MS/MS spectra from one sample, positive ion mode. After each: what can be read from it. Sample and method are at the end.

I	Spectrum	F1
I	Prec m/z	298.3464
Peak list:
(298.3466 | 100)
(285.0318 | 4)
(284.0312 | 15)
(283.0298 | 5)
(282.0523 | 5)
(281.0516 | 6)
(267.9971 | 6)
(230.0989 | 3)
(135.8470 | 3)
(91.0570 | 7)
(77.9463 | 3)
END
Ion formula probably C20H44N+. A better scan would help confirm this. Retention time: 408 s.

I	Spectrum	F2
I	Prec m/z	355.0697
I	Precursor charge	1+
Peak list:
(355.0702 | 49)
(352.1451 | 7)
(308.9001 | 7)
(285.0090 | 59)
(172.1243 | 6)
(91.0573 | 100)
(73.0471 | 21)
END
Likely siloxane background ion. Retention time: 408 s.

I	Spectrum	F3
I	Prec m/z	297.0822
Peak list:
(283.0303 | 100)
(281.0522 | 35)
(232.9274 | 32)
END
Likely siloxane background ion. A better scan would help confirm this. Retention time: 409 s.

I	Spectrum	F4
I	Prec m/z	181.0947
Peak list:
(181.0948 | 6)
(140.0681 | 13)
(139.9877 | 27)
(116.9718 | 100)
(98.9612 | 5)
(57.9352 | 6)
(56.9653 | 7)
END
Ion formula probably C7H14N2NaO2+. Much of the strong signal is not assigned to this ion. Retention time: 413 s.

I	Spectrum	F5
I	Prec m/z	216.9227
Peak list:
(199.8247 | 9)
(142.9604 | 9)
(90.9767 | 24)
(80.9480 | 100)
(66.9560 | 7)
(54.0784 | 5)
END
Likely inorganic or metal-containing ion. Retention time: 414 s.

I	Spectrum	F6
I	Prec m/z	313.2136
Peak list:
(313.2136 | 100) C16H29N2O4+ (precursor)
(107.0223 | 5)
(80.9778 | 4)
(74.8789 | 4)
(71.0859 | 14) C5H11+
(62.9145 | 4)
(57.0703 | 13) C4H9+
(57.0339 | 4) C3H5O+
(55.0550 | 4) C4H7+
END
Ion formula probably C16H29N2O4+. A better scan would help confirm this. Retention time: 419 s.

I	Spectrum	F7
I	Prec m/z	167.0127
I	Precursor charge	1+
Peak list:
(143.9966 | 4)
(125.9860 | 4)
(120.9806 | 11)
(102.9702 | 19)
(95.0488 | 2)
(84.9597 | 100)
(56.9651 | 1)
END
Likely inorganic or metal-containing ion. Retention time: 423 s.

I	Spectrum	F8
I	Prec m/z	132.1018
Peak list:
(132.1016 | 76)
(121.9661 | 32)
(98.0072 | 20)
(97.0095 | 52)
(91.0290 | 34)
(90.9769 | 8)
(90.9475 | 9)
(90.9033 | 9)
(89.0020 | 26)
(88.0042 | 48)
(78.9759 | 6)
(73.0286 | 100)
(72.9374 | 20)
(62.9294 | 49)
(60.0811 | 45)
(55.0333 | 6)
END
Ion C6H14NO2+, likely [M]+ of C6H14NO2; structure open. Much of the strong signal is not assigned to this ion. Retention time: 423 s.

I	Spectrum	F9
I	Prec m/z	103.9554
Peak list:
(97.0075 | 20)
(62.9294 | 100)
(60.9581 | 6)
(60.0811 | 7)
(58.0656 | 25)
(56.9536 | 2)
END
No confident formula. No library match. Retention time: 425 s.

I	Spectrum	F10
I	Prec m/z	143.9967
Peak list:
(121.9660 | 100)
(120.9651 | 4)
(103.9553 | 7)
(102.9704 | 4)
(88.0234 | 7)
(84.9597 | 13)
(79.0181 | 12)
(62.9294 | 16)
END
Likely inorganic or metal-containing ion. A better scan would help confirm this. Retention time: 427 s.

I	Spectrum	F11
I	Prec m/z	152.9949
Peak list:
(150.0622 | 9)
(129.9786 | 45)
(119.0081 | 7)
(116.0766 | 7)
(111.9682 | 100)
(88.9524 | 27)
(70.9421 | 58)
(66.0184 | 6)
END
Likely inorganic or metal-containing ion. Retention time: 431 s.

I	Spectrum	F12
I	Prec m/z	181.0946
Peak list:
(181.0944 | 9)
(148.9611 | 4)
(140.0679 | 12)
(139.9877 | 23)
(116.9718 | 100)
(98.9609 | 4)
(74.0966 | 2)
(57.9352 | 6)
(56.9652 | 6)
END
Ion formula probably C7H14N2NaO2+. Much of the strong signal is not assigned to this ion. Retention time: 435 s.

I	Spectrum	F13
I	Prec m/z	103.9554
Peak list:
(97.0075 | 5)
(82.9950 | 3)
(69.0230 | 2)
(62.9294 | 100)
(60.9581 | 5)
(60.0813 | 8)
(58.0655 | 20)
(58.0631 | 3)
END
Likely inorganic or metal-containing ion. A better scan would help confirm this. Retention time: 447 s.

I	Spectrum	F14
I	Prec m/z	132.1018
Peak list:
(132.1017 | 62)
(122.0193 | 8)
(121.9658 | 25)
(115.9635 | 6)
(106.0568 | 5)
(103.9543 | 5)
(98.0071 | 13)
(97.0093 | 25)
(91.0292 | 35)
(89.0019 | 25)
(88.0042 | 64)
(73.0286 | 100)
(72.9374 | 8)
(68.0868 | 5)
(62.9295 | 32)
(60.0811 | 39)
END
Ion C6H14NO2+, likely [M]+ of C6H14NO2; structure open. Much of the strong signal is not assigned to this ion. Retention time: 447 s.

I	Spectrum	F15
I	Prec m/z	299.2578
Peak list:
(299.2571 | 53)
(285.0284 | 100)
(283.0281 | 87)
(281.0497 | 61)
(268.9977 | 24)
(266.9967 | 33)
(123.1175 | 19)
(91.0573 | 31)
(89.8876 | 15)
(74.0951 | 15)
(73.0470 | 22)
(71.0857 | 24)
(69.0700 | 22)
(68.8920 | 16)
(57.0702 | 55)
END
Ion formula C18H35O3+; adduct and structure open. A better scan would help confirm this. Retention time: 454 s.

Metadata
Acquired on: Q Exactive
Study design: Environmental samples from many habitats (soil, sediment, water, plants, animals) contributed to the Earth Microbiome Project were profiled by untargeted LC-MS/MS. The design is a cross-habitat survey without a single intervention; blanks and QC mixes are included.
Sample: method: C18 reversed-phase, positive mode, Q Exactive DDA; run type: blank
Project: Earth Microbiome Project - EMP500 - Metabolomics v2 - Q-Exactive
